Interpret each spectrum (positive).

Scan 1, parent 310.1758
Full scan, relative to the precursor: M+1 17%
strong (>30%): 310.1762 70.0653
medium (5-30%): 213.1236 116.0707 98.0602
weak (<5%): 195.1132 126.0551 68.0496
[M+H]+ of C15H23N3O4; probably Pro-Pro-Pro, O=C(O)C1CCCN1C(=O)C1CCCN1C(=O)C1CCCN1 or a near isomer. Likely class: Polypeptides. (p = 0.79). RT = 11.0 min Energy setting: 53.
Candidates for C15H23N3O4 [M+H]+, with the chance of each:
  Pro-Pro-Pro, O=C(O)C1CCCN1C(=O)C1CCCN1C(=O)C1CCCN1, p=0.79
  none of these, p=0.21
Annotated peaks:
  310.1762 = C15H24N3O4+ precursor
  213.1236 = C10H17N2O3+ (C5H7NO lost)
  116.0707 = C5H10NO2+ (C10H14N2O2 lost)
  98.0602 = C5H8NO+
  70.0653 = C4H8N+

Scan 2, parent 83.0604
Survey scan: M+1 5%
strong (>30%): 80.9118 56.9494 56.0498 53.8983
Likely formula C4H6N2 ([M+H]+, ion C4H7N2+). Much of the strong signal is not assigned to this ion. RT = 11.1 min Energy setting: 53.

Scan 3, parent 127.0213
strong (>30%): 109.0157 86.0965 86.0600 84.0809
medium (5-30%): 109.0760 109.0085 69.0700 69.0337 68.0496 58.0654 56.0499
Fragments with one fitting formula: 69.0337 C4H5O+. The spectrum may be mixed. RT = 11.0 min Energy setting: 53.

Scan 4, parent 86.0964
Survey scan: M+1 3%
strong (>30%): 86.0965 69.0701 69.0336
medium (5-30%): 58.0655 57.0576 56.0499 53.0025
Likely formula C5H11N ([M+H]+, ion C5H12N+). (p = 0.80). RT = 11.0 min Energy setting: 53.
Candidates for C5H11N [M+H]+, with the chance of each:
  pentan-2-imine, CCCC(C)=N, p=0.11
  Piperidine, C1CCNCC1, p=0.10
  none of these, p=0.79
Annotated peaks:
  86.0965 = C5H12N+ precursor
  69.0701 = C5H9+ (NH3 lost)
  58.0655 = C3H8N+ (C2H4 lost)
  56.0499 = C3H6N+ (C2H6 lost)

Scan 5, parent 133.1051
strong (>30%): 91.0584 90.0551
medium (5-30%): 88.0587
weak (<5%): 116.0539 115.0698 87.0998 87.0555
The ion is C6H14NO2+. What was isolated is the M+1 isotope of that ion. The spectrum may be mixed. RT = 11.3 min Energy setting: 53.

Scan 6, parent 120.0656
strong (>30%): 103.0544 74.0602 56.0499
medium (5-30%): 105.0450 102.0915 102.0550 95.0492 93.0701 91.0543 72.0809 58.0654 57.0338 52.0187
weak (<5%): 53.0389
[M+H]+ of C4H9NO3; best candidate, uncertain: threonine, CC(O)C(N)C(=O)O. Likely class: Carboxylic acids and derivatives. (p = 0.58) The spectrum may be mixed. RT = 11.1 min Energy setting: 53.
Candidates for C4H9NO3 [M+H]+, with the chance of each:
  threonine, CC(O)C(N)C(=O)O, p=0.58
  O=C(O)CNCCO, p=0.07
  none of these, p=0.35
Annotated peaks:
  102.0550 = C4H8NO2+ (H2O lost)
  74.0602 = C3H8NO+ (CH2O2 lost)
  58.0654 = C3H8N+ (CH2O3 lost)
  57.0338 = C3H5O+ (CH5NO2 lost)
  56.0499 = C3H6N+ (CH2O2 + H2O lost)
  52.0187 = C3H2N+ (CH8O3 lost)

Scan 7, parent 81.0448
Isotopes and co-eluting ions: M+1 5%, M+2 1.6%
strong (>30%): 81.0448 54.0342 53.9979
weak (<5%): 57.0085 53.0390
Likely formula C4H4N2 ([M+H]+, ion C4H5N2+). (p = 0.88). RT = 11.0 min Energy setting: 53.
Candidates, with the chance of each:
  Pyrimidine, c1cncnc1 as [M+H]+, p=0.34
  1H-imidazol-5-ylmethanol, OCc1cnc[nH]1 as [M+H-H2O]+, p=0.07
  Pyrazine, c1cnccn1 as [M+H]+, p=0.03
  none of these, p=0.56
Annotated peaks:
  81.0448 = C4H5N2+ precursor
  54.0342 = C3H4N+ (HCN lost)

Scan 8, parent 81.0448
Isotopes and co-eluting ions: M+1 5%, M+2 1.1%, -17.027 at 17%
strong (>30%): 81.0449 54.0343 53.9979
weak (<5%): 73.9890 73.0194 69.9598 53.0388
Likely formula C4H4N2 ([M+H]+, ion C4H5N2+). (p = 0.87). RT = 11.4 min Energy setting: 53.
Candidates, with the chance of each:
  Pyrimidine, c1cncnc1 as [M+H]+, p=0.34
  1H-imidazol-5-ylmethanol, OCc1cnc[nH]1 as [M+H-H2O]+, p=0.07
  Pyrazine, c1cnccn1 as [M+H]+, p=0.03
  none of these, p=0.56
Annotated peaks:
  81.0449 = C4H5N2+ precursor
  54.0343 = C3H4N+ (HCN lost)

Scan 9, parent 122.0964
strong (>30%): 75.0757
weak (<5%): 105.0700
The ion is C8H12N+. This scan alone may not settle the call. Much of the strong signal is not assigned to this ion. The spectrum may be mixed. RT = 11.0 min Energy setting: 53.

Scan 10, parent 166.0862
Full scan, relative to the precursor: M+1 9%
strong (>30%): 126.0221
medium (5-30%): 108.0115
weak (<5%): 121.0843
Best ion formula, uncertain: C9H12NO2+. Much of the strong signal is not assigned to this ion. RT = 11.0 min Energy setting: 53.

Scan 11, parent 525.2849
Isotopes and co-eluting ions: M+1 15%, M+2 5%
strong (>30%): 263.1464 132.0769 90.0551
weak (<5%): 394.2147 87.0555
Fragments with one fitting formula: 90.0551 C3H8NO2+. RT = 11.3 min Energy setting: 53.

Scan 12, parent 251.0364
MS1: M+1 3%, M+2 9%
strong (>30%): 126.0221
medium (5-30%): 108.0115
The ion is C4H15N2O6S2+. (p = 0.94). RT = 11.0 min Energy setting: 53.
Annotated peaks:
  126.0221 = C2H8NO3S+ (C2H7NO3S lost)
  108.0115 = C2H6NO2S+ (C2H9NO4S lost)

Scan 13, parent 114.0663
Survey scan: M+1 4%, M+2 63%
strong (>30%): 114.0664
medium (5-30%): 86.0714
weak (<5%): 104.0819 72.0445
Likely Creatinine, CN1CC(=O)NC1=N (C4H7N3O, [M+H]+). (p = 0.71). RT = 11.4 min Energy setting: 53.
Candidates, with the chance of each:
  Creatinine, CN1CC(=O)NC1=N as [M+H]+, p=0.71
  Creatine, CN(CC(=O)O)C(=N)N as [M+H-H2O]+, p=0.05
  none of these, p=0.24
Annotated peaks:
  114.0664 = C4H8N3O+ precursor
  86.0714 = C3H8N3+ (CO lost)
  72.0445 = C3H6NO+ (CH2N2 lost)

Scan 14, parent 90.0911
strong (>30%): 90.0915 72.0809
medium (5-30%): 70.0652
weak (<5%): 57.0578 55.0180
Likely Dimethylethanolamine, CN(C)CCO (C4H11NO, [M+H]+). Likely class: Organonitrogen compounds. (p = 0.77) The spectrum may be mixed. RT = 11.1 min Energy setting: 53.
Candidates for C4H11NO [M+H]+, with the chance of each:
  Dimethylethanolamine, CN(C)CCO, p=0.77
  none of these, p=0.23
Annotated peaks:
  90.0915 = C4H12NO+ precursor
  72.0809 = C4H10N+ (H2O lost)

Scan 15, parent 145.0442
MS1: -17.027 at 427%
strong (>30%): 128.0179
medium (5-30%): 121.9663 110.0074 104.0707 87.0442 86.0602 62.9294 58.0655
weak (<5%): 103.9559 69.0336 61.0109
Mass differences fit NH3 to 128.0179, H2O + NH3 to 110.0074. Fragments with one fitting formula: 86.0602 C4H8NO+, 58.0655 C3H8N+. RT = 11.0 min Energy setting: 53.

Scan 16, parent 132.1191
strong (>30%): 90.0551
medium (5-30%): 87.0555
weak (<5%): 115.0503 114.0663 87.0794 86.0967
No confident match or formula. The spectrum may be mixed. RT = 11.3 min Energy setting: 53.

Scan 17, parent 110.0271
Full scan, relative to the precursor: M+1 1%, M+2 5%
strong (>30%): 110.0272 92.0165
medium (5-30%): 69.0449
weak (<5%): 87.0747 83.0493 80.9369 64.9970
Likely Hypotaurine, NCCS(=O)O (C2H7NO2S, [M+H]+). (p = 0.73). RT = 11.4 min Energy setting: 53.
Candidates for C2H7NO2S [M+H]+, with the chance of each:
  Hypotaurine, NCCS(=O)O, p=0.73
  CN(C)[SH](=O)=O, p=0.05
  none of these, p=0.22
Annotated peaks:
  110.0272 = C2H8NO2S+ precursor
  92.0165 = C2H6NOS+ (H2O lost)

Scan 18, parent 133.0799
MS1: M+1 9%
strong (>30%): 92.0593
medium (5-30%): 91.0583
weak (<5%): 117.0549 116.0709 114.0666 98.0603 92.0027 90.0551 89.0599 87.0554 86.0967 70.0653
The ion is C4H10N3O2+. What was isolated is the M+1 isotope of that ion. RT = 11.3 min Energy setting: 53.

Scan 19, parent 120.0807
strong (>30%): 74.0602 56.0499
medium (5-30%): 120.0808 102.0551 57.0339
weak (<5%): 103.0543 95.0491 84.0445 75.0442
The ion is C8H10N+. Much of the strong signal is not assigned to this ion. The spectrum may be mixed. RT = 11.1 min Energy setting: 53.

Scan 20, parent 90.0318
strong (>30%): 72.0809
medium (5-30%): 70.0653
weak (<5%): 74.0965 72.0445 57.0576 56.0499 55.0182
No confident match or formula. The spectrum may be mixed. RT = 11.2 min Energy setting: 53.

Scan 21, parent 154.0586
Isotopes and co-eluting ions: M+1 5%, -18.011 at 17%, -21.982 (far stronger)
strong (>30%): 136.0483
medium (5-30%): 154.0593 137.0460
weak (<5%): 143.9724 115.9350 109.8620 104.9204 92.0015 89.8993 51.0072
Likely formula C4H9N3O2 ([M+Na]+, ion C4H9N3NaO2+). This scan alone may not settle the call. (p = 0.80). RT = 11.2 min Energy setting: 53.
Candidates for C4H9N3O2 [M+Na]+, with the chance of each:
  Creatine, CN(CC(=O)O)C(=N)N, p=0.20
  2-carbamimidamidopropanoic acid, CC(NC(=N)N)C(=O)O, p=0.04
  none of these, p=0.76
Annotated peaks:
  154.0593 = C4H9N3NaO2+ precursor
  136.0483 = C4H7N3NaO+ (H2O lost)

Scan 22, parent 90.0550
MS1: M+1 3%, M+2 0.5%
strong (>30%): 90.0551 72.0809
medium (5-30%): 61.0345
The ion is C3H8NO2+. This scan alone may not settle the call. RT = 11.2 min Energy setting: 53.

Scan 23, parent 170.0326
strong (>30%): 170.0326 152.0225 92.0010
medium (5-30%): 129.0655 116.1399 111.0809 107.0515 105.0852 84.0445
The ion is C4H9KN3O2+. Another ion of the same compound would help confirm this. RT = 11.2 min Energy setting: 53.

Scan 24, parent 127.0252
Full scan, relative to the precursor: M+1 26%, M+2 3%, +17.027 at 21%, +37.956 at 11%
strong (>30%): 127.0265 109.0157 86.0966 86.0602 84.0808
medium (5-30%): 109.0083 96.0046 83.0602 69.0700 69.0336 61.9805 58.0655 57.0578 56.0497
The ion is C2H8NO3S+. What was isolated is the M+1 isotope of that ion. RT = 11.0 min Energy setting: 53.

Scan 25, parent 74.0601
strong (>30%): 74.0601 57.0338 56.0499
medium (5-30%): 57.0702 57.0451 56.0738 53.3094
Likely formula C3H7NO ([M+H]+, ion C3H8NO+). (p = 0.90) The spectrum may be mixed. RT = 11.0 min Energy setting: 53.
Candidates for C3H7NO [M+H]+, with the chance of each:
  Aminoacetone, CC(=O)CN, p=0.31
  none of these, p=0.69
Annotated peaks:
  74.0601 = C3H8NO+ precursor
  57.0338 = C3H5O+ (NH3 lost)
  56.0499 = C3H6N+ (H2O lost)

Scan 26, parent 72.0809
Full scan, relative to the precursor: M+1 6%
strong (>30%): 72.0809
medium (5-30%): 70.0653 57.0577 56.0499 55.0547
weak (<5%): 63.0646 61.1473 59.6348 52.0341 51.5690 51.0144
Likely formula C4H9N ([M+H]+, ion C4H10N+). (p = 0.88). RT = 11.0 min Energy setting: 53.
Candidates, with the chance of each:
  Pyrrolidine, C1CCNC1 as [M+H]+, p=0.42
  1-amino-2-methylpropan-2-ol, CC(C)(O)CN as [M+H-H2O]+, p=0.05
  none of these, p=0.53
Annotated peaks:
  72.0809 = C4H10N+ precursor
  56.0499 = C3H6N+ (CH4 lost)
  55.0547 = C4H7+ (NH3 lost)

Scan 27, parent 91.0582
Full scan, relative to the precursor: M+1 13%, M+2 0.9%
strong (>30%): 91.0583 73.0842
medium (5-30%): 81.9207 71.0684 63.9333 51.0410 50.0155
Best ion formula, uncertain: C3H8NO2+. What was isolated is the M+1 isotope of that ion. RT = 11.1 min Energy setting: 53.

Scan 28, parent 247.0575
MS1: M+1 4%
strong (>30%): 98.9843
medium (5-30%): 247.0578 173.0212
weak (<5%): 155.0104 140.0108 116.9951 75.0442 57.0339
Likely glycero-3-phospho-(1'-glycerol), O=P(O)(OCC(O)CO)OCC(O)CO (C6H15O8P, [M+H]+). (p = 0.72). RT = 11.3 min Energy setting: 53.
Candidates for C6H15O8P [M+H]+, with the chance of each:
  glycero-3-phospho-(1'-glycerol), O=P(O)(OCC(O)CO)OCC(O)CO, p=0.72
  O=P(O)(OCC(O)CO)OC(CO)CO, p=0.04
  none of these, p=0.24
Annotated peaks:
  247.0578 = C6H16O8P+ precursor
  173.0212 = C3H10O6P+ (C3H6O2 lost)
  98.9843 = H4O4P+ (C6H12O4 lost)

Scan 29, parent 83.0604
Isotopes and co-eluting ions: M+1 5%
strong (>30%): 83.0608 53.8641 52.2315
The ion is C4H7N2+. This scan alone may not settle the call. RT = 11.1 min Energy setting: 53.

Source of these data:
Source: Mus musculus
MS platform: Thermo Q Exactive Orbitrap
Time: 4 h after injection
Material: duodenum intestinal content
Treatment: vehicle (saline)
Sample metadata: treatment group: Vehicle; chromatography: HILIC; Merck SeQuant ZIC-HILIC (150 x 2.1 mm, 5 µm)
Study: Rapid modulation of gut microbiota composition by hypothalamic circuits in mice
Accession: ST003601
